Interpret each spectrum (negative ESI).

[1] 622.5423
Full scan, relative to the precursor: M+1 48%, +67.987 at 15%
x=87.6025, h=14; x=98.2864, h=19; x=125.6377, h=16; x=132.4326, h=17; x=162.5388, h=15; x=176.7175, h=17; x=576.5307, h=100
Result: Composition C38H72NO5-; not identified further. A better scan would help confirm this. It comes off at 639 s. Energy setting: 25.

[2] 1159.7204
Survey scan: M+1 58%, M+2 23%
x=78.9579, h=20; x=152.9950, h=100, annotation=C3H6O5P-; x=171.0057, h=5, annotation=C3H8O6P-; x=253.2171, h=23, annotation=C16H29O2-; x=279.2328, h=42, annotation=C18H31O2-; x=301.2136, h=5; x=389.2101, h=13, annotation=C19H34O6P-; x=407.2206, h=19, annotation=C19H36O7P-; x=415.2247, h=17, annotation=C21H36O6P-; x=433.2357, h=33, annotation=C21H38O7P-; x=569.2307, h=3; x=669.4496, h=22, annotation=C37H66O8P-; x=695.4650, h=9, annotation=C39H68O8P-; x=1159.7211, h=60, annotation=precursor
Result: Ion C61H109O16P2-, likely [M-H]- of C61H110O16P2; structure open. Class: Glycerophospholipids. Estimated probability 0.78. It comes off at 641 s. Energy setting: 25.
Ranked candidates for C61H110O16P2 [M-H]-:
0.09 CCCCCC=CCC=CCCCCCCCC(=O)OCC(COP(=O)(O)OCC(O)COP(=O)(O)OCC(O)COC(=O)CCCCCCCC=CCCCCCC)OC(=O)CCCCCCCC=CCC=CCCCCC
0.06 CCCCCC=CCC=CCCCCCCCC(=O)OCC(O)COP(=O)(O)OCC(O)COP(=O)(O)OCC(COC(=O)CCCCCCCC=CCCCCCC)OC(=O)CCCCCCCC=CCC=CCCCCC
0.04 CCCCCC=CCC=CCCCCCCCC(=O)OCC(O)COP(=O)(O)OCC(O)COP(=O)(O)OCC(COC(=O)CCCCCCCC=CCC=CCCCCC)OC(=O)CCCCCCCC=CCCCCCC
0.81 other

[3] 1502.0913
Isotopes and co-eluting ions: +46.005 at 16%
x=259.2433, h=4, annotation=C19H31-; x=301.2329, h=12; x=303.2329, h=100, annotation=C20H31O2-; x=446.3071, h=4, annotation=C30H40NO2-; x=464.3153, h=13; x=750.5436, h=64
Result: Best ion formula, uncertain: C86H155N2O14P2-. This ion alone may not settle the call. Estimated probability 0.74. It comes off at 643 s. Energy setting: 25.

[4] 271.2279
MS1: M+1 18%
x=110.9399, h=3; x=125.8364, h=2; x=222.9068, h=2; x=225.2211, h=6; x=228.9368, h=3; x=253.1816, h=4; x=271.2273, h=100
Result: Composition C16H31O3-; not identified further. It comes off at 643 s. Energy setting: 25.

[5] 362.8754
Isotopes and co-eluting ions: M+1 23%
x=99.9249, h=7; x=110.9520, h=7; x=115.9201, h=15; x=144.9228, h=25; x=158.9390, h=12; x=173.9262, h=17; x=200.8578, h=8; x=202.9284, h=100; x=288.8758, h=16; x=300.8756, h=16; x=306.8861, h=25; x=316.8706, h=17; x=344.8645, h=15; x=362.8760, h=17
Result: Likely inorganic or metal-containing ion. Estimated probability 0.80. It comes off at 644 s. Energy setting: 25.

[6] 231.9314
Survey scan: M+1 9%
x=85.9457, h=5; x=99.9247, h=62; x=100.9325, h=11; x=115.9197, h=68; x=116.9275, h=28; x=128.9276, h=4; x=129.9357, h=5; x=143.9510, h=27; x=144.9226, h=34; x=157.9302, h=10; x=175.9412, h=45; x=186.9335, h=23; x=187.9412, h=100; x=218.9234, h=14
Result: Likely inorganic or metal-containing ion. Estimated probability 0.80. It comes off at 645 s. Energy setting: 25.

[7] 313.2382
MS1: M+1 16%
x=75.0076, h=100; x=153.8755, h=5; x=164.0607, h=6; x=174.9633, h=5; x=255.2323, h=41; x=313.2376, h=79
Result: Best ion formula, uncertain: C18H33O4-. It comes off at 646 s. Energy setting: 25.

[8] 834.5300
x=152.9950, h=13, annotation=C3H6O5P-; x=255.2326, h=21, annotation=C16H31O2-; x=256.2362, h=16; x=281.2484, h=48, annotation=C18H33O2-; x=282.2519, h=46; x=283.2635, h=55, annotation=C18H35O2-; x=284.2677, h=16; x=303.2327, h=18, annotation=C20H31O2-; x=309.2802, h=27, annotation=C20H37O2-; x=310.2833, h=31; x=311.2866, h=13; x=419.2571, h=17, annotation=C21H40O6P-; x=747.4973, h=18, annotation=C43H72O8P- (C3H5NO2 lost); x=774.5934, h=100
Result: Composition C46H77NO10P-; not identified further. Class: Glycerophospholipids. Estimated probability 1.00. The spectrum may be mixed. It comes off at 648 s. Energy setting: 25.

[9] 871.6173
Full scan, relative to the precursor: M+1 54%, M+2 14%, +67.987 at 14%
x=112.9846, h=100, annotation=C2H2NaO4-; x=301.2111, h=3; x=305.2478, h=9, annotation=C20H33O2-; x=306.2522, h=5; x=743.6089, h=21; x=811.5982, h=6, annotation=C45H84N2O8P- (H5NaO2 lost)
Result: Best ion formula, uncertain: C45H89N2NaO10P-. This ion alone may not settle the call. Estimated probability 0.82. It comes off at 649 s. Energy setting: 25.

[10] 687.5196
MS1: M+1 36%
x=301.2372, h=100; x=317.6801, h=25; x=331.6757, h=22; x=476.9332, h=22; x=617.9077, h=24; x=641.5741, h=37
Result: Likely inorganic or metal-containing ion. Estimated probability 0.65. It comes off at 652 s. Energy setting: 25.

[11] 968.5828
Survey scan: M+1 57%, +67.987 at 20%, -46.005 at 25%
x=112.9846, h=100; x=180.9722, h=12, annotation=CH4F2O6P-; x=772.5759, h=4; x=958.4944, h=3
Result: Best ion formula, uncertain: C49H86F3NO12P-. This ion alone may not settle the call. Estimated probability 0.70. It comes off at 653 s. Energy setting: 25.

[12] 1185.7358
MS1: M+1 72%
x=78.9579, h=22; x=152.9950, h=100, annotation=C3H6O5P-; x=171.0056, h=4, annotation=C3H8O6P-; x=279.2328, h=72, annotation=C18H31O2-; x=415.2256, h=27, annotation=C21H36O6P-; x=433.2360, h=52, annotation=C21H38O7P-; x=489.2617, h=4; x=569.2305, h=4; x=695.4662, h=30, annotation=C39H68O8P-; x=751.4915, h=3; x=831.4591, h=3; x=1185.7350, h=57, annotation=precursor
Result: Ion C63H111O16P2-, likely [M-H]- of C63H112O16P2; structure open. Class: Glycerophospholipids. Estimated probability 0.74. It comes off at 653 s. Energy setting: 25.
Ranked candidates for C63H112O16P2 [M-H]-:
0.43 CCCCCC=CCC=CCCCCCCCC(=O)OCC(O)COP(=O)(O)OCC(O)COP(=O)(O)OCC(COC(=O)CCCCCCCC=CCC=CCCCCC)OC(=O)CCCCCCCC=CCC=CCCCCC
0.15 1,2,2'-trilinoleoyl-,1'-monolysocardiolipin, CCCCCC=CCC=CCCCCCCCC(=O)OCC(COP(=O)(O)OCC(O)COP(=O)(O)OCC(CO)OC(=O)CCCCCCCC=CCC=CCCCCC)OC(=O)CCCCCCCC=CCC=CCCCCC
0.42 other

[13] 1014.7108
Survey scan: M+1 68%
x=89.0232, h=21; x=101.0234, h=24, annotation=C4H5O3-; x=113.0231, h=17; x=119.0337, h=10; x=143.0341, h=9, annotation=C6H7O4-; x=161.0447, h=10, annotation=C6H9O5-; x=179.0554, h=15, annotation=C6H11O6-; x=301.2102, h=11; x=331.2669, h=4; x=644.5958, h=18; x=788.6418, h=7, annotation=C48H86NO7-; x=806.6527, h=13, annotation=C48H88NO8-; x=928.6649, h=4; x=968.7051, h=100, annotation=C54H98NO13- (CH2O2 lost)
Result: Best ion formula, uncertain: C55H100NO15-. Estimated probability 0.75. It comes off at 656 s. Energy setting: 25.

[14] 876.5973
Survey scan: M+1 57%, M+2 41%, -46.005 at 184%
x=88.0025, h=4; x=140.0107, h=4; x=152.9952, h=6, annotation=C3H6O5P-; x=281.2485, h=95, annotation=C18H33O2-; x=283.2647, h=31, annotation=C18H35O2-; x=301.2016, h=4, annotation=C16H29O5-; x=301.2408, h=7; x=327.2329, h=5, annotation=C22H31O2-; x=419.2566, h=8, annotation=C21H40O6P-; x=480.3114, h=7, annotation=C30H42NO4-; x=744.5554, h=55, annotation=C41H79NO8P-; x=786.5628, h=7, annotation=C43H81NO9P- (C3H6O3 lost); x=816.5654, h=7; x=876.6085, h=100
Result: Best ion formula, uncertain: C46H87NO12P-. This ion alone may not settle the call. Estimated probability 0.89. It comes off at 656 s. Energy setting: 25.

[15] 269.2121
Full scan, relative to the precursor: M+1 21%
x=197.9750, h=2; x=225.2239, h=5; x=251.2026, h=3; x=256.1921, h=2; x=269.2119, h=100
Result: Best ion formula, uncertain: C16H29O3-. It comes off at 659 s. Energy setting: 25.

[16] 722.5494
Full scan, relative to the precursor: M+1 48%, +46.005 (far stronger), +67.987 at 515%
x=259.2434, h=4, annotation=C19H31-; x=303.2327, h=100, annotation=C20H31O2-; x=418.3129, h=4; x=722.5479, h=13, annotation=precursor
Result: Best ion formula, uncertain: C42H77NO6P-. This ion alone may not settle the call. Estimated probability 0.61. It comes off at 659 s. Energy setting: 25.

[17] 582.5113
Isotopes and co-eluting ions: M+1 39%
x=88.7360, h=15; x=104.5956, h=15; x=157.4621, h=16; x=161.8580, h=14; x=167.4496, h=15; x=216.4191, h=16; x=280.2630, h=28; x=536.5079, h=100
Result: Composition C35H68NO5-; not identified further. It comes off at 659 s. Energy setting: 25.

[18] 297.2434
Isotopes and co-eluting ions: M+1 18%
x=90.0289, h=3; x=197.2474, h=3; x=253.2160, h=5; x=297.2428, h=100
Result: Best ion formula, uncertain: C18H33O3-. It comes off at 661 s. Energy setting: 25.

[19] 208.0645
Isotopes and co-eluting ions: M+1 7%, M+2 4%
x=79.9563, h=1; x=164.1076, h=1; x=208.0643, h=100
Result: Likely 3[N-Morpholino]propane sulfonic acid, O=S(=O)(O)CCCN1CCOCC1 (C7H15NO4S, [M-H]-). A better scan would help confirm this. Estimated probability 0.86. It comes off at 663 s. Energy setting: 25.
Ranked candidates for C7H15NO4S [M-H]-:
0.86 3[N-Morpholino]propane sulfonic acid, O=S(=O)(O)CCCN1CCOCC1
0.14 other

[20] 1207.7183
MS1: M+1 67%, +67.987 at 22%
x=78.9580, h=4; x=152.9950, h=30; x=254.9443, h=1, annotation=C3H6NaO8P2-; x=279.2326, h=31, annotation=C18H31O2-; x=301.2285, h=3; x=301.9199, h=2; x=415.2259, h=11; x=591.2123, h=19; x=769.5031, h=7; x=853.4408, h=16; x=905.4899, h=2; x=927.4846, h=3; x=945.4891, h=2; x=1207.7170, h=100, annotation=precursor
Result: Best ion formula, uncertain: C63H110NaO16P2-. This ion alone may not settle the call. Estimated probability 0.72. It comes off at 666 s. Energy setting: 25.

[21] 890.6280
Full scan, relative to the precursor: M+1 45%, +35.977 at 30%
x=152.9950, h=6, annotation=C3H6O5P-; x=229.1954, h=4; x=279.2328, h=12, annotation=C18H31O2-; x=280.2374, h=10; x=283.2432, h=31, annotation=C21H31-; x=301.2349, h=5; x=327.2328, h=100, annotation=C22H31O2-; x=502.3657, h=7, annotation=C27H53NO5P-; x=520.3781, h=30; x=830.4288, h=4; x=830.6069, h=94, annotation=C49H85NO7P- (C2H4O2 lost)
Result: Tentatively the lipid PC O-42:7 (C50H88NO7P, [M+HCOO]-). Estimated probability 0.66. It comes off at 666 s. Energy setting: 25.

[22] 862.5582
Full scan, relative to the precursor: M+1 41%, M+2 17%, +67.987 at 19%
x=259.2423, h=5, annotation=C19H31-; x=303.2328, h=100, annotation=C20H31O2-; x=311.2955, h=35, annotation=C20H39O2-; x=508.3408, h=9; x=794.5713, h=56, annotation=C45H81NO8P- (CHNaO2 lost); x=862.5658, h=3, annotation=precursor
Result: Probably PE 40:4, C45H82NO8P, as [M-H+HCOONa]-. This ion alone may not settle the call. Estimated probability 0.82. It comes off at 674 s. Energy setting: 25.

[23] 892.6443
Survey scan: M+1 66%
x=96.9589, h=5; x=229.1963, h=6, annotation=C17H25-; x=283.2425, h=31, annotation=C21H31-; x=301.2350, h=4; x=327.2327, h=83, annotation=C22H31O2-; x=504.3847, h=5; x=522.3936, h=26; x=832.4376, h=3; x=832.6226, h=100, annotation=C49H87NO7P- (C2H4O2 lost); x=832.8040, h=4
Result: Probably PC O-42:6, C50H90NO7P, as [M+HCOO]-. Estimated probability 0.76. It comes off at 677 s. Energy setting: 25.

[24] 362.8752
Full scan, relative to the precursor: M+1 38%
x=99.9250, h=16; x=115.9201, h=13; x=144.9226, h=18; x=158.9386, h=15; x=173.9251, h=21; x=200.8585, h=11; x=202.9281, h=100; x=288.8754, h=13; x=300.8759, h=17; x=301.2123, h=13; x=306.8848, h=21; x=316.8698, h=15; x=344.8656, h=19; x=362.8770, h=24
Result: Likely inorganic or metal-containing ion. Estimated probability 0.80. It comes off at 677 s. Energy setting: 25.

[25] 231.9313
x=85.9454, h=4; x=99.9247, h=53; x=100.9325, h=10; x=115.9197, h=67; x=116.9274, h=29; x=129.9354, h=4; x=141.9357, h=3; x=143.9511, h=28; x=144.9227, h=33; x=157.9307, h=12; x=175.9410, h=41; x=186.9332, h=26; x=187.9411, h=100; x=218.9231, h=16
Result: Likely inorganic or metal-containing ion. Estimated probability 0.80. It comes off at 678 s. Energy setting: 25.

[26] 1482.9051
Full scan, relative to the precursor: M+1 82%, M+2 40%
x=75.0076, h=6; x=87.0076, h=29; x=101.0233, h=9; x=113.0234, h=5, annotation=C5H5O3-; x=116.0343, h=6, annotation=C4H6NO3-; x=154.0503, h=6, annotation=C7H8NO3-; x=158.0450, h=15, annotation=C6H8NO4-; x=218.0663, h=6, annotation=C8H12NO6-; x=262.0930, h=6, annotation=C10H16NO7-; x=306.0829, h=83, annotation=C11H16NO9-; x=648.6302, h=5; x=972.7385, h=6; x=1175.8131, h=14, annotation=C62H115N2O18-; x=1482.9039, h=100, annotation=precursor
Result: Tentatively CCCCCCCCCCCCCC=CC(O)C(COC1OC(CO)C(OC2OC(CO)C(OC3OC(CO)C(O)C(O)C3NC(C)=O)C(OC3(C(=O)O)CC(O)C(NC(=O)CO)C(C(O)C(O)CO)O3)C2O)C(O)C1O)NC(=O)CCCCCCCCCCCCCCCCCCCCCCC or a related isomer (C73H133N3O27, [M-H]-). Estimated probability 0.51. It comes off at 679 s. Energy setting: 25.
Ranked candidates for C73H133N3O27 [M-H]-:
0.18 CCCCCCCCCCCCCC=CC(O)C(COC1OC(CO)C(OC2OC(CO)C(OC3OC(CO)C(O)C(O)C3NC(C)=O)C(OC3(C(=O)O)CC(O)C(NC(=O)CO)C(C(O)C(O)CO)O3)C2O)C(O)C1O)NC(=O)CCCCCCCCCCCCCCCCCCCCCCC
0.82 other

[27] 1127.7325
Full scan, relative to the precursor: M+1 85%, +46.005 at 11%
x=110.9446, h=4; x=144.9069, h=4; x=229.1958, h=4, annotation=C17H25-; x=232.7729, h=4; x=279.2328, h=24, annotation=C18H31O2-; x=283.2432, h=44, annotation=C21H31-; x=301.2125, h=10; x=301.2503, h=7; x=303.2320, h=9, annotation=C20H31O2-; x=327.2328, h=100, annotation=C22H31O2-; x=548.0493, h=4; x=555.5970, h=3; x=710.3657, h=3; x=1127.7286, h=30, annotation=precursor
Result: Tentatively CCC=CCC=CCC=CCC=CCC=CCC=CCCC(=O)OCC(COP(=O)(O)OCC(CO)OC(=O)CCCCCCCC=CCC=CCCCCC)OC(=O)CCC=CCC=CCC=CCC=CCC=CCC=CCC or a related isomer (C68H105O11P, [M-H]-). Class: Glycerophospholipids. Estimated probability 0.52. It comes off at 681 s. Energy setting: 25.
Ranked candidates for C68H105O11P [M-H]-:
0.28 CCC=CCC=CCC=CCC=CCC=CCC=CCCC(=O)OCC(COP(=O)(O)OCC(CO)OC(=O)CCCCCCCC=CCC=CCCCCC)OC(=O)CCC=CCC=CCC=CCC=CCC=CCC=CCC
0.08 CCC=CCC=CCC=CCC=CCC=CCC=CCCC(=O)OCC(COP(=O)(O)OCC(CO)OC(=O)CCCCCCC=CCC=CCC=CCC=CCC)OC(=O)CCCCCCC=CCC=CCC=CCC=CCC
0.06 CCC=CCC=CCC=CCC=CCC=CCC=CCCC(=O)OC(CO)COP(=O)(O)OCC(COC(=O)CCCCCCCC=CCC=CCCCCC)OC(=O)CCC=CCC=CCC=CCC=CCC=CCC=CCC
0.03 CCC=CCC=CCC=CCC=CCC=CCC=CCCC(=O)OC(COC(=O)CCCCCCC=CCC=CCC=CCC=CCC)COP(=O)(O)OCC(CO)OC(=O)CCCCCCC=CCC=CCC=CCC=CCC
0.55 other

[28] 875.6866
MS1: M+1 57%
x=78.9580, h=4; x=168.0422, h=17, annotation=C4H11NO4P-; x=815.6650, h=100, annotation=C46H92N2O7P- (C2H4O2 lost)
Result: Probably SM 42:1;O3, C47H95N2O7P, as [M+HCOO]-. Estimated probability 0.85. It comes off at 682 s. Energy setting: 25.

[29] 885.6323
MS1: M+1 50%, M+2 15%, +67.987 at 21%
x=112.9846, h=100, annotation=C2H2NaO4-; x=152.9951, h=3; x=241.0113, h=10; x=283.2643, h=13, annotation=C18H35O2-; x=301.2122, h=4; x=303.2323, h=13, annotation=C20H31O2-; x=305.2486, h=13, annotation=C20H33O2-; x=306.2527, h=7; x=311.2950, h=4, annotation=C20H39O2-; x=419.2581, h=5, annotation=C28H35O3-; x=581.3092, h=6; x=757.6242, h=22, annotation=C43H86N2O6P-; x=825.6255, h=13
Result: Best ion formula, uncertain: C46H91N2NaO10P-. This ion alone may not settle the call. Estimated probability 0.71. It comes off at 684 s. Energy setting: 25.

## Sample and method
Source: Mus musculus
Instrument: Thermo Q Exactive Plus Orbitrap
Sample metadata: material: liver; genotype: wild type; treatment: 24 h fasting, no NAC; method: negative mode, reversed phase C18; chromatography: Reversed phase; ACQUITY UPLC CSH C18 (100 x 2.1mm,1.7um)
Title: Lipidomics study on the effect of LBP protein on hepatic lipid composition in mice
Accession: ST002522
